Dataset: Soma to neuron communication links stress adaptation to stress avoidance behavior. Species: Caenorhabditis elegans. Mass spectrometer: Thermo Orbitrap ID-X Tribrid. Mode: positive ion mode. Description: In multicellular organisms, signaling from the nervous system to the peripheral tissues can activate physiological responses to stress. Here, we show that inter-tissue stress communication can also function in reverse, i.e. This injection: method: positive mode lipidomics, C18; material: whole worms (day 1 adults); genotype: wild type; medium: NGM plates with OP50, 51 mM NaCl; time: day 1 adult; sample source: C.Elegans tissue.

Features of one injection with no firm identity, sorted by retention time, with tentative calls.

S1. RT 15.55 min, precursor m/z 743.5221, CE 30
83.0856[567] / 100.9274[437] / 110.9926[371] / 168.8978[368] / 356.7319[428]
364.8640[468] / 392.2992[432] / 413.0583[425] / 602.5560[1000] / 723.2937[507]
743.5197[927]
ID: Tentative composition C46H72NaO6+. This ion alone may not settle the call. Much of the strong signal is not assigned to this ion. The spectrum may be mixed.

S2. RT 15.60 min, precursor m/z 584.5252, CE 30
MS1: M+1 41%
75.9665[204] / 88.1121[268] / 89.0597[686] / 95.0858[213] C7H11+ / 133.0856[493]
261.7117[210] / 285.2415[232] C17H33O3+ / 299.2589[1000] / 311.2620[204] / 325.2731[548] C20H37O3+
516.6995[192] / 549.4877[597] C35H65O4+ (H2O + NH3 lost)
ID: Composition C35H70NO5+; not identified further. Class: Glycerolipids. (p = 1.00)

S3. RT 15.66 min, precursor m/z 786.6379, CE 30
184.0732[1000] C5H15NO4P+ / 645.5698[111] C41H75NO4+•
ID: Tentative composition C45H89NO7P+. The spectrum may be mixed.

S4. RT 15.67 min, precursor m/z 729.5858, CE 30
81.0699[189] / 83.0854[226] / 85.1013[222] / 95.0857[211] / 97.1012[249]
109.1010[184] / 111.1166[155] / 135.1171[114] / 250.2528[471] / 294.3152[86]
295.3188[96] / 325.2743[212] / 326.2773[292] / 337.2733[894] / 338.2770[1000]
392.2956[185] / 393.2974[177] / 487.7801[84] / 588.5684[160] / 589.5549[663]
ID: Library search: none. Formula: undetermined. Fragments with one fitting formula: 135.1171 C10H15+, 111.1166 C8H15+, 109.1010 C8H13+, 97.1012 C7H13+, 95.0857 C7H11+, 85.1013 C6H13+, 83.0854 C6H11+, 81.0699 C6H9+. The spectrum may be mixed.

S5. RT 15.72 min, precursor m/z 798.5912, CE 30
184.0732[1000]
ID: Likely the lipid PE 40:4 (C45H82NO8P, [M+H]+). The selected precursor is its M+2 isotope peak. (p = 0.84) The spectrum may be mixed.

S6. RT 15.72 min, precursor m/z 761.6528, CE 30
184.0733[1000] C5H15NO4P+ / 185.0767[49]
ID: C43H90N2O6P+; most likely C43H89N2O6P as [M+H]+. No structure assigned. (p = 0.88) The spectrum may be mixed.

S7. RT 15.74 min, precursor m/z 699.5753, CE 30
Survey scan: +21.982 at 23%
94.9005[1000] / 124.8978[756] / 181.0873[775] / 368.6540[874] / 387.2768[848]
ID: Reads as inorganic or metal-containing ion. (p = 0.65)

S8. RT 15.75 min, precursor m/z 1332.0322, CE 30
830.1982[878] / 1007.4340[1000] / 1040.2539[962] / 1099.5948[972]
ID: Tentative composition C84H140NaO10+. This ion alone may not settle the call. Much of the strong signal is not assigned to this ion.

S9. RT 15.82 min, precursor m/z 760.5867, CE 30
184.0732[1000] C5H15NO4P+ / 605.5544[56]
ID: Tentative composition C42H83NO8P+. Class: Glycerophospholipids. (p = 0.82) The spectrum may be mixed.

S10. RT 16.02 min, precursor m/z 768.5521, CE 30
238.2529[157] C16H32N+ / 250.2528[1000] C17H32N+ / 268.2632[83] C17H34NO+ / 576.5694[43] / 588.5710[206] C39H74NO2+
590.5867[74] C39H76NO2+ / 606.5830[38]
ID: A weak lead: PE 36:1, C41H80NO8P, [M+Na]+. A better scan would help confirm this. (p = 0.69) The spectrum may be mixed.

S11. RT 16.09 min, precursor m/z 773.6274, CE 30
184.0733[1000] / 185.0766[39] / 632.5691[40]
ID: [M+H]+ of PC O-36:2, C44H86NO7P. The selected precursor is its M+1 isotope peak. (p = 0.91) The spectrum may be mixed.

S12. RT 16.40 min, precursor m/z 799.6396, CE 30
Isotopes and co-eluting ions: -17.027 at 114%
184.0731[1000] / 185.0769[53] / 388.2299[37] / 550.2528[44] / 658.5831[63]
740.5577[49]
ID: [M+H]+ of PC O-38:3, C46H88NO7P. The selected precursor is its M+1 isotope peak. (p = 0.93)

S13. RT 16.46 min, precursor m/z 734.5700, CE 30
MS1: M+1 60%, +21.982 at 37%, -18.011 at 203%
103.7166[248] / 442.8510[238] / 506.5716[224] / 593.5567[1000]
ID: Tentative composition C40H81NO8P+.

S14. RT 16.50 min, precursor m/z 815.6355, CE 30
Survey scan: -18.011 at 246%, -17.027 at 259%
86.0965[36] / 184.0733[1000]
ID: Likely the lipid PC 38:2 (C46H88NO8P, [M+H]+). The selected precursor is its M+1 isotope peak. (p = 0.80)

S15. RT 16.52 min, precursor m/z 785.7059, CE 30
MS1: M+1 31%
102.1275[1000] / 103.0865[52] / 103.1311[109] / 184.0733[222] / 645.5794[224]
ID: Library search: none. Formula: undetermined. Fragments with one fitting formula: 103.0865 C4H11N2O+, 102.1275 C6H16N+.

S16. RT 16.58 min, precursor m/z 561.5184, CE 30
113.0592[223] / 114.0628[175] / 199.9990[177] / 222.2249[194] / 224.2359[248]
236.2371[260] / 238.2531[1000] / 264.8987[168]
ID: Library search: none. Formula candidates: C32H69N2O5+ (score 0.23, explains 48%). Fragments with one fitting formula: 113.0592 C6H9O2+.

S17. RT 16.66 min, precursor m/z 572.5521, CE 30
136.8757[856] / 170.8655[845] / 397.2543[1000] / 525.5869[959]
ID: Reads as inorganic or metal-containing ion. (p = 0.65)

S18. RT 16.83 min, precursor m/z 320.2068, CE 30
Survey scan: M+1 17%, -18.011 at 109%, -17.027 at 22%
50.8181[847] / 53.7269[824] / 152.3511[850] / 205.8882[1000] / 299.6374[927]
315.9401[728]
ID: Tentative composition C15H30NO6+. This ion alone may not settle the call. Much of the strong signal is not assigned to this ion.

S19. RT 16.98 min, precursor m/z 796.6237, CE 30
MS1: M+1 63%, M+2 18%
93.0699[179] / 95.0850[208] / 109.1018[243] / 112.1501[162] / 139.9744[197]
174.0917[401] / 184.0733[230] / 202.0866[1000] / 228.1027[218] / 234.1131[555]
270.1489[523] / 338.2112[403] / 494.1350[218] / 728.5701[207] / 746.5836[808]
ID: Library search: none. Formula: undetermined. Fragments with one fitting formula: 95.0850 C7H11+, 93.0699 C7H9+.
